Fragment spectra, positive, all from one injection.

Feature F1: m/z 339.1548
peaks = [(339.1573,100,"C16H23N2O6+ (precursor)"),(70.0660,16,"C4H8N+"),(207.1139,14,"C11H15N2O2+"),(110.0719,10),(321.1480,10),(222.1328,9),(322.1318,9),(321.1102,8),(84.0816,8,"C5H10N+"),(251.1033,7,"C12H15N2O4+ loss of C4H8O2")]
Annotation: Best ion formula, uncertain: C16H23N2O6+. This spectrum alone may not be enough to confirm it. Confidence 0.64. Retention time: 301 s.

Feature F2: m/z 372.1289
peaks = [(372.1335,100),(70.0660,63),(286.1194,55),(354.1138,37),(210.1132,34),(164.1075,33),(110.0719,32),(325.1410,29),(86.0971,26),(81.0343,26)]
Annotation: By mass alone: 164.1075 C10H14NO+, 110.0719 C5H8N3+, 86.0971 C5H12N+, 81.0343 C5H5O+, 70.0660 C4H8N+. Possible markers: 110.0719 (histidine immonium), 86.0971 (leucine or isoleucine immonium), 70.0660 (proline immonium). Retention time: 301 s.

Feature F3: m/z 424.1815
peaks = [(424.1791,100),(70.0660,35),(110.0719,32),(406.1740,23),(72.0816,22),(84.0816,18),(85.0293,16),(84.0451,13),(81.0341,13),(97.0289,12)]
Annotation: Precursor loses H2O to 406.1740. By mass alone: 110.0719 C5H8N3+, 97.0289 C5H5O2+, 85.0293 C4H5O2+, 84.0816 C5H10N+, 84.0451 C4H6NO+, 81.0341 C5H5O+, 72.0816 C4H10N+, 70.0660 C4H8N+. Possible markers: 110.0719 (histidine immonium), 84.0816 (lysine or pipecolate immonium), 84.0451 (glutamate or glutamine fragment). Retention time: 301 s.

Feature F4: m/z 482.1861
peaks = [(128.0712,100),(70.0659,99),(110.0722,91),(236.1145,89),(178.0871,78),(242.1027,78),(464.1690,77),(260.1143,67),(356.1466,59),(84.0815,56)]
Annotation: By mass alone: 128.0712 C6H10NO2+, 84.0815 C5H10N+, 70.0659 C4H8N+. Possible markers: 84.0815 (lysine or pipecolate immonium), 70.0659 (proline immonium). Retention time: 301 s.

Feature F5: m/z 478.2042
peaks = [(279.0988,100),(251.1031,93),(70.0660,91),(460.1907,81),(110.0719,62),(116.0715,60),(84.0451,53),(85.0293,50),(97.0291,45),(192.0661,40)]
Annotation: By mass alone: 116.0715 C5H10NO2+, 110.0719 C5H8N3+, 97.0291 C5H5O2+, 85.0293 C4H5O2+, 84.0451 C4H6NO+, 70.0660 C4H8N+. Possible markers: 110.0719 (histidine immonium), 84.0451 (glutamate or glutamine fragment), 70.0660 (proline immonium). Retention time: 301 s.

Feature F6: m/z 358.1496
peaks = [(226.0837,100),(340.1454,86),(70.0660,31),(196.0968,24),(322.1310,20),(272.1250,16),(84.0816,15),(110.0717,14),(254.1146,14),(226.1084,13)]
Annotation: Precursor loses 2 H2O to 322.1310, C5H8O4 to 226.1084, C6H10O5 to 196.0968. By mass alone: 110.0717 C5H8N3+, 84.0816 C5H10N+, 70.0660 C4H8N+. Possible markers: 84.0816 (lysine or pipecolate immonium), 70.0660 (proline immonium). Retention time: 301 s.

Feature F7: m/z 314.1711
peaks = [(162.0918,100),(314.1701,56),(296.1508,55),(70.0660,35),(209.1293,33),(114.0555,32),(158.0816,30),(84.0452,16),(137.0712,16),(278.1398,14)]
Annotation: By mass alone: 158.0816 C7H12NO3+, 137.0712 C7H9N2O+, 114.0555 C5H8NO2+, 84.0452 C4H6NO+, 70.0660 C4H8N+. Possible markers: 84.0452 (glutamate or glutamine fragment), 70.0660 (proline immonium). Retention time: 301 s.

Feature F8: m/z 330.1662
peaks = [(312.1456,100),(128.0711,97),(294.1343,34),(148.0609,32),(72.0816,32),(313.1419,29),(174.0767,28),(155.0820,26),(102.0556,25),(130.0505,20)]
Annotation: Precursor loses NH3 to 313.1419. By mass alone: 155.0820 C7H11N2O2+, 130.0505 C5H8NO3+, 128.0711 C6H10NO2+, 102.0556 C4H8NO2+, 72.0816 C4H10N+. Retention time: 302 s.

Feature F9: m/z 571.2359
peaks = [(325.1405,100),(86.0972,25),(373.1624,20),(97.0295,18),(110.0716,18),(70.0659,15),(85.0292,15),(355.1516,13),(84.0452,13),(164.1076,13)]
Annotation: By mass alone: 164.1076 C10H14NO+, 110.0716 C5H8N3+, 97.0295 C5H5O2+, 86.0972 C5H12N+, 85.0292 C4H5O2+, 84.0452 C4H6NO+, 70.0659 C4H8N+. Possible markers: 110.0716 (histidine immonium), 86.0972 (leucine or isoleucine immonium), 70.0659 (proline immonium). Retention time: 302 s.

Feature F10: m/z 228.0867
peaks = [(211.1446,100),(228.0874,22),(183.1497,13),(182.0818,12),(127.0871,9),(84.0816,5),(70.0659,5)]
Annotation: Best ion formula, uncertain: C10H14NO5+. This scan alone may not settle the call. Much of the strong signal is not assigned to this ion. Retention time: 302 s.

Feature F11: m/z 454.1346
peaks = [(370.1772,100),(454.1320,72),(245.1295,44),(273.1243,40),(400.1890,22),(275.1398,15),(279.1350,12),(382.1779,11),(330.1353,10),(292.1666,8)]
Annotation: Unassigned. Retention time: 302 s.

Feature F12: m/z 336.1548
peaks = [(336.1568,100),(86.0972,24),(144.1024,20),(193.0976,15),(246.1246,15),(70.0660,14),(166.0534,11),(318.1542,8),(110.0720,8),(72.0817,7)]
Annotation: By mass alone: 144.1024 C7H14NO2+, 110.0720 C5H8N3+, 86.0972 C5H12N+, 72.0817 C4H10N+, 70.0660 C4H8N+. Possible markers: 110.0720 (histidine immonium), 86.0972 (leucine or isoleucine immonium), 70.0660 (proline immonium). Candidate ion formulas, none certain: C16H22N3O5+ 0.38. Retention time: 302 s.

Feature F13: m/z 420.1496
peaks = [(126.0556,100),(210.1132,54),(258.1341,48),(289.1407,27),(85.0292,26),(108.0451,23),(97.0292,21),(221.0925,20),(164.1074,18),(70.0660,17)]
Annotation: By mass alone: 164.1074 C10H14NO+, 126.0556 C6H8NO2+, 108.0451 C6H6NO+, 97.0292 C5H5O2+, 85.0292 C4H5O2+, 70.0660 C4H8N+. Possible markers: 70.0660 (proline immonium). Retention time: 302 s.

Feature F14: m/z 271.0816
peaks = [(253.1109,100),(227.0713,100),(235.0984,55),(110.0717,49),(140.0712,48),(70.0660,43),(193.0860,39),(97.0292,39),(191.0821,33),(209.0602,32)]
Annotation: By mass alone: 140.0712 C7H10NO2+, 110.0717 C5H8N3+, 97.0292 C5H5O2+, 70.0660 C4H8N+. Possible markers: 110.0717 (histidine immonium), 70.0660 (proline immonium). Retention time: 303 s.

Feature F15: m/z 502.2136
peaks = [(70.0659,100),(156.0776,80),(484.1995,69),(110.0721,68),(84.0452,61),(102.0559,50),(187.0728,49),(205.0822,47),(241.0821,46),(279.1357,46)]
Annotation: By mass alone: 156.0776 C6H10N3O2+, 110.0721 C5H8N3+, 102.0559 C4H8NO2+, 84.0452 C4H6NO+, 70.0659 C4H8N+. Possible markers: 110.0721 (histidine immonium), 84.0452 (glutamate or glutamine fragment), 70.0659 (proline immonium). Retention time: 303 s.

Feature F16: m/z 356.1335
peaks = [(356.1377,100,"C16H22NO8+ (precursor)"),(70.0660,29,"C4H8N+"),(338.1249,26,"C16H20NO7+ loss of H2O"),(320.1210,20),(191.0819,13),(209.0926,13),(260.1249,10),(161.0714,9),(290.1136,9),(110.0719,9)]
Annotation: Best ion formula, uncertain: C16H22NO8+. Possibly formed in the source. Confidence 0.84. Retention time: 303 s.

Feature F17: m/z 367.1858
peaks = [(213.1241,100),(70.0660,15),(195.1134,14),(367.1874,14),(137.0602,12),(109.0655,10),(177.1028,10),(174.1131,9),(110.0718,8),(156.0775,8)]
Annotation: By mass alone: 174.1131 C8H16NO3+, 156.0775 C6H10N3O2+, 110.0718 C5H8N3+, 109.0655 C7H9O+, 70.0660 C4H8N+. Possible markers: 70.0660 (proline immonium). Candidate ion formulas, none certain: C18H27N2O6+ 0.41. Retention time: 303 s.

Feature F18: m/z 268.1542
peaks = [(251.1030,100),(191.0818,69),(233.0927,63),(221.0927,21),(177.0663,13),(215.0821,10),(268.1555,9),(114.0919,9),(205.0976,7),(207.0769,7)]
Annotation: Best ion formula, uncertain: C14H22NO4+. This scan alone may not settle the call. Much of the strong signal is not assigned to this ion. Retention time: 303 s.

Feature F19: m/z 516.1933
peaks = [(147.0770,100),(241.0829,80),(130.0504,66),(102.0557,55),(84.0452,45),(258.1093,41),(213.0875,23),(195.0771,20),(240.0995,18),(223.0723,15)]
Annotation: By mass alone: 147.0770 C5H11N2O3+, 130.0504 C5H8NO3+, 102.0557 C4H8NO2+, 84.0452 C4H6NO+. Possible markers: 84.0452 (glutamate or glutamine fragment). Retention time: 303 s.

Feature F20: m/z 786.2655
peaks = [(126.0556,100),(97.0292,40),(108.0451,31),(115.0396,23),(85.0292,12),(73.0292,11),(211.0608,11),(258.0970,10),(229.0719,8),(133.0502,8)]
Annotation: By mass alone: 133.0502 C5H9O4+, 126.0556 C6H8NO2+, 115.0396 C5H7O3+, 108.0451 C6H6NO+, 97.0292 C5H5O2+, 85.0292 C4H5O2+, 73.0292 C3H5O2+. Retention time: 303 s.

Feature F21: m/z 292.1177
peaks = [(138.0554,100,"C7H8NO2+"),(274.0720,90),(137.0602,31,"C8H9O2+"),(292.1201,24,"C15H18NO5+ (precursor)"),(246.0761,18),(245.0690,15,"C13H11NO4+•"),(184.0764,11,"C12H10NO+"),(216.0663,10,"C12H10NO3+ loss of C3H8O2"),(256.0611,9),(212.0711,9,"C13H10NO2+ loss of C2H8O3")]
Annotation: Best ion formula, uncertain: C15H18NO5+. Confidence 0.84. Retention time: 304 s.

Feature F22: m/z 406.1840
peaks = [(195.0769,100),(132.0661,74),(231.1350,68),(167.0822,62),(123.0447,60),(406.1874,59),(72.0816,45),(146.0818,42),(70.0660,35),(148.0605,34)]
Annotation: By mass alone: 167.0822 C8H11N2O2+, 146.0818 C6H12NO3+, 132.0661 C5H10NO3+, 123.0447 C7H7O2+, 72.0816 C4H10N+, 70.0660 C4H8N+. Possible markers: 70.0660 (proline immonium). Retention time: 304 s.

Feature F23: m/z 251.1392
peaks = [(233.0929,100),(251.1390,71,"C13H19N2O3+ (precursor)"),(206.1181,36,"C12H16NO2+ loss of CH3NO"),(191.0821,26,"C10H11N2O2+ loss of C3H8O"),(122.0606,23,"C7H8NO+"),(205.0979,19,"C11H13N2O2+ loss of C2H6O"),(86.0972,19,"C5H12N+"),(221.0928,18,"C11H13N2O3+ loss of C2H6"),(215.0824,14),(156.0778,14)]
Annotation: Best ion formula, uncertain: C13H19N2O3+. This scan alone may not settle the call. Confidence 0.75. Retention time: 304 s.

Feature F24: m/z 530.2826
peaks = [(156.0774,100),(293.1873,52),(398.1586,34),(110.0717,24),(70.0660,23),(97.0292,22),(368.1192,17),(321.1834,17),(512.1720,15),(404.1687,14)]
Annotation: By mass alone: 156.0774 C6H10N3O2+, 110.0717 C5H8N3+, 97.0292 C5H5O2+, 70.0660 C4H8N+. Possible markers: 110.0717 (histidine immonium), 70.0660 (proline immonium). Retention time: 304 s.

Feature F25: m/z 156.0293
peaks = [(156.0296,100,"C6H6NO4+ (precursor)"),(138.0191,40,"C6H4NO3+ loss of H2O"),(128.0348,16,"C5H6NO3+ loss of CO"),(110.0720,3),(128.0711,2),(138.0748,2)]
Annotation: C6H6NO4+; most likely C6H5NO4 as [M+H]+. No structure assigned. Confidence 0.87. Retention time: 304 s.

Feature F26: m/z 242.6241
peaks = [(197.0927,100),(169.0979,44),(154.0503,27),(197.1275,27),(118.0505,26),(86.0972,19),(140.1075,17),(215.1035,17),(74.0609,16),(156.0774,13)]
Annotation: No annotation. Retention time: 304 s.

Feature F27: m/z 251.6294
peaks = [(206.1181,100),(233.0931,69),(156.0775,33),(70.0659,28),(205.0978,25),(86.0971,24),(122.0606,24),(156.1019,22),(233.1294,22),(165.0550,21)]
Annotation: No confident match or formula. Retention time: 305 s.

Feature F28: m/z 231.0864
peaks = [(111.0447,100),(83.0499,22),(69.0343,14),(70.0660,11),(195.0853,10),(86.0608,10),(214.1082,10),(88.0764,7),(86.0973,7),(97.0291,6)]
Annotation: Precursor loses C6H10O5 to 69.0343. By mass alone: 111.0447 C6H7O2+, 97.0291 C5H5O2+, 88.0764 C4H10NO+, 86.0608 C4H8NO+, 83.0499 C5H7O+, 70.0660 C4H8N+, 69.0343 C4H5O+. Retention time: 305 s.

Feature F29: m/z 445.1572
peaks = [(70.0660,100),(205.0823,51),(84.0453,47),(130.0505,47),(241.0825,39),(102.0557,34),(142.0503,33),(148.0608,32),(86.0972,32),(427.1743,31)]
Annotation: By mass alone: 142.0503 C6H8NO3+, 130.0505 C5H8NO3+, 102.0557 C4H8NO2+, 86.0972 C5H12N+, 84.0453 C4H6NO+, 70.0660 C4H8N+. Possible markers: 86.0972 (leucine or isoleucine immonium), 84.0453 (glutamate or glutamine fragment), 70.0660 (proline immonium). Candidate ion formulas, none certain: C17H25N4O10+ 0.10. Retention time: 305 s.

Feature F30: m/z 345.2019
peaks = [(345.2031,100,"C16H29N2O6+ (precursor)"),(70.0660,17,"C4H8N+"),(184.0611,13,"C8H10NO4+"),(183.0772,9,"C8H11N2O3+"),(72.0817,9,"C4H10N+"),(255.1706,9,"C13H23N2O3+ loss of C3H6O3"),(201.0877,8,"C8H13N2O4+"),(257.1136,8,"C11H17N2O5+ loss of C5H12O"),(84.0816,8,"C5H10N+"),(309.1098,7)]
Annotation: Best ion formula, uncertain: C16H29N2O6+. This spectrum alone may not be enough to confirm it. Confidence 0.66. Retention time: 305 s.

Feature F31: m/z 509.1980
peaks = [(329.1357,100,"C14H21N2O7+"),(347.1458,91,"C14H23N2O8+"),(245.1134,43,"C10H17N2O5+"),(305.1356,35,"C12H21N2O7+"),(287.1252,32,"C12H19N2O6+"),(85.0291,31,"C4H5O2+"),(130.0503,30,"C5H8NO3+"),(97.0292,28,"C5H5O2+"),(227.1037,27,"C10H15N2O4+"),(269.1137,20,"C12H17N2O5+")]
Annotation: C20H33N2O13+; most likely C20H32N2O13 as [M+H]+. No structure assigned. Confidence 0.84. Retention time: 305 s.

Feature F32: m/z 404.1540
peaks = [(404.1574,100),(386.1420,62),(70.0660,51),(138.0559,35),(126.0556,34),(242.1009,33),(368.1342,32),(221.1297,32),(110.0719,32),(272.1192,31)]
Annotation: Precursor loses 2 H2O to 368.1342. By mass alone: 138.0559 C7H8NO2+, 126.0556 C6H8NO2+, 110.0719 C5H8N3+, 70.0660 C4H8N+. Possible markers: 110.0719 (histidine immonium), 70.0660 (proline immonium). Retention time: 305 s.

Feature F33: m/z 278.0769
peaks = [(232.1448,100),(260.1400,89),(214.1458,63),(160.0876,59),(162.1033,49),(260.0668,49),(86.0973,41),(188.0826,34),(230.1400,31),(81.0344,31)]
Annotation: Precursor loses H2O to 260.0668. By mass alone: 160.0876 C9H10N3+, 81.0344 C5H5O+. Retention time: 305 s.

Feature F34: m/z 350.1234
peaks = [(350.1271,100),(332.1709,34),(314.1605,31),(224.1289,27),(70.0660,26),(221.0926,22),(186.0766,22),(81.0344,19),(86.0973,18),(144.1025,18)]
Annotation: By mass alone: 144.1025 C7H14NO2+, 86.0973 C5H12N+, 81.0344 C5H5O+, 70.0660 C4H8N+. Possible markers: 86.0973 (leucine or isoleucine immonium), 70.0660 (proline immonium). Retention time: 306 s.

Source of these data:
Source given for the study: cereal vinegar sediment (food)
Instrument: Q Exactive HF-X
Material: cereal vinegar sediment
Extract: 80% methanol
Method: positive mode, HSS T3, Q Exactive HF-X
Dataset: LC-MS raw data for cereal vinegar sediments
Keywords: cereal vinegar sediment, LC-MS
